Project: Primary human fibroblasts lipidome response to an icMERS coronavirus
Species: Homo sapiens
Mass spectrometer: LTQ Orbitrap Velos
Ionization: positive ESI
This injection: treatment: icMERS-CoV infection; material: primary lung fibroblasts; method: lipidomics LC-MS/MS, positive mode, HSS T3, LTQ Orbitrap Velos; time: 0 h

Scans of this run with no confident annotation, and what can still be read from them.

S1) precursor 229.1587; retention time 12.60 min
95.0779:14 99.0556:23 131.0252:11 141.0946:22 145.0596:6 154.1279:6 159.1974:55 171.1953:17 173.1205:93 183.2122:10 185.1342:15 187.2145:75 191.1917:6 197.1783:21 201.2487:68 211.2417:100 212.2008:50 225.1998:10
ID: The ion is C16H21O+. A better scan would help confirm this. Some main peaks are unassigned, so the spectrum may be mixed.

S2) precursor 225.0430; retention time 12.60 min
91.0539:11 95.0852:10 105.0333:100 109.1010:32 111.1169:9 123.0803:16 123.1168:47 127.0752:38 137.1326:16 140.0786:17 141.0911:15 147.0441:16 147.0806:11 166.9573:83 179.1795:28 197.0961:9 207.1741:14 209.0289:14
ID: Low-mass fragments fit 127.0752 C7H11O2+, 91.0539 C7H7+.

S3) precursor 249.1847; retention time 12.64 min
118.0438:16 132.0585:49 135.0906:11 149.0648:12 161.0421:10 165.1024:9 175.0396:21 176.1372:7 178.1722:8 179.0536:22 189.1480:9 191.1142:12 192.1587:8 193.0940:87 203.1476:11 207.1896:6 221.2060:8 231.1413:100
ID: The ion is C16H25O2+. A better scan would help confirm this. Some main peaks are unassigned, so the spectrum may be mixed.

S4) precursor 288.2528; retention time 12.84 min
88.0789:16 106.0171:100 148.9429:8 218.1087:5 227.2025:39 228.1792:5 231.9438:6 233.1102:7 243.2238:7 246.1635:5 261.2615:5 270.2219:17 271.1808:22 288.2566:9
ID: Best ion formula, uncertain: C16H34NO3+. Some main peaks are unassigned, so the spectrum may be mixed.

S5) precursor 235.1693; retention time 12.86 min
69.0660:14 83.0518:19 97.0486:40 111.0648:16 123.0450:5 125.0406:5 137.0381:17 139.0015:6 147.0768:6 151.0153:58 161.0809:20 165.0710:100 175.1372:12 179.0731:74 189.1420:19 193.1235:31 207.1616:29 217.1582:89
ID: Best ion formula, uncertain: C15H23O2+. Some main peaks are unassigned, so the spectrum may be mixed.

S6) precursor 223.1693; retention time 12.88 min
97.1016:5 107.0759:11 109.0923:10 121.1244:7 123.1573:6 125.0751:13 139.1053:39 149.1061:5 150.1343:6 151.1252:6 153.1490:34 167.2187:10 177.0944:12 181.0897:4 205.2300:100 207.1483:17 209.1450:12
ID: Best ion formula, uncertain: C14H23O2+. A better scan would help confirm this. Some main peaks are unassigned, so the spectrum may be mixed.

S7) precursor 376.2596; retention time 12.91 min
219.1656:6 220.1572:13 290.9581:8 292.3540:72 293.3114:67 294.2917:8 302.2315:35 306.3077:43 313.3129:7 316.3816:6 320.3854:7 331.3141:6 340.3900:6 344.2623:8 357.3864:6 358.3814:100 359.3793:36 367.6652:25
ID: Best ion formula, uncertain: C21H34N3O3+. A better scan would help confirm this.

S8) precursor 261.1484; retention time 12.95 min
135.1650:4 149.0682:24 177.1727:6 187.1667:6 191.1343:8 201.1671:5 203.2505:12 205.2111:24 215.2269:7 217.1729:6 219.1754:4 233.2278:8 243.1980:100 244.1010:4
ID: The ion is C16H21O3+. A better scan would help confirm this. Some main peaks are unassigned, so the spectrum may be mixed.

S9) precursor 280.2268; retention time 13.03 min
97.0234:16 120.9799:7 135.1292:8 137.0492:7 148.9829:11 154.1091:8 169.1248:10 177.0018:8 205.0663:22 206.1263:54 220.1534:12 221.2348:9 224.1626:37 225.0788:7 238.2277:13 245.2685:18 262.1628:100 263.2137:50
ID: Best ion formula, uncertain: C17H30NO2+. Some main peaks are unassigned, so the spectrum may be mixed.

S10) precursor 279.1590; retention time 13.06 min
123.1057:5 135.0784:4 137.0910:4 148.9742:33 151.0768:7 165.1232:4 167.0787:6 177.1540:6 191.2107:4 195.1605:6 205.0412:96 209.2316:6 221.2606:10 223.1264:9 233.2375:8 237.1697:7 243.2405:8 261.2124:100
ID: The ion is C16H23O4+. A better scan would help confirm this. Some main peaks are unassigned, so the spectrum may be mixed.

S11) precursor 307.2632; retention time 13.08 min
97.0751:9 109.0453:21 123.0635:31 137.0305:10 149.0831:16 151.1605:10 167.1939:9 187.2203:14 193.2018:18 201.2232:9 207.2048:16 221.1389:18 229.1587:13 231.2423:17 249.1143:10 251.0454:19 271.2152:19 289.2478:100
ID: Best ion formula, uncertain: C20H35O2+. Some main peaks are unassigned, so the spectrum may be mixed.

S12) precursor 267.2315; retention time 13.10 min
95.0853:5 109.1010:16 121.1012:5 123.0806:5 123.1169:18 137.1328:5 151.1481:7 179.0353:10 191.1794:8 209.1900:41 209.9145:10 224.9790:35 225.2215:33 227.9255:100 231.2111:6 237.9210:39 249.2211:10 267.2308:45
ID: Main product ions: 225.2215 C15H29O+, 209.1900 C14H25O+, 123.1169 C9H15+. C17H31O2+; most likely C17H30O2 as [M+H]+. No structure assigned.

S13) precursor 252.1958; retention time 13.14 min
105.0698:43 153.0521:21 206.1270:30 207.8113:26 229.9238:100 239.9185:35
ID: Best ion formula, uncertain: C15H26NO2+. Another ion of the same compound would help confirm this.

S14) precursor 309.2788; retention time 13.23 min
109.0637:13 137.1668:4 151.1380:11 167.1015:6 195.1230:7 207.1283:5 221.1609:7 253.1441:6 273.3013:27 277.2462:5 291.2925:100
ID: Best ion formula, uncertain: C20H37O2+. Some main peaks are unassigned, so the spectrum may be mixed.

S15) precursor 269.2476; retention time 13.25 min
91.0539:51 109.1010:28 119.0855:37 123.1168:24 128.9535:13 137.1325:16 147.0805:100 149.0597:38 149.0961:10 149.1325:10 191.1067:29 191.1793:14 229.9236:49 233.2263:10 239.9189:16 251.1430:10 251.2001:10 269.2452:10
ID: Main product ions: 191.1793 C14H23+, 137.1325 C10H17+, 123.1168 C9H15+, 119.0855 C9H11+, 109.1010 C8H13+, 91.0539 C7H7+. C17H33O2+; most likely C17H32O2 as [M+H]+. No structure assigned.
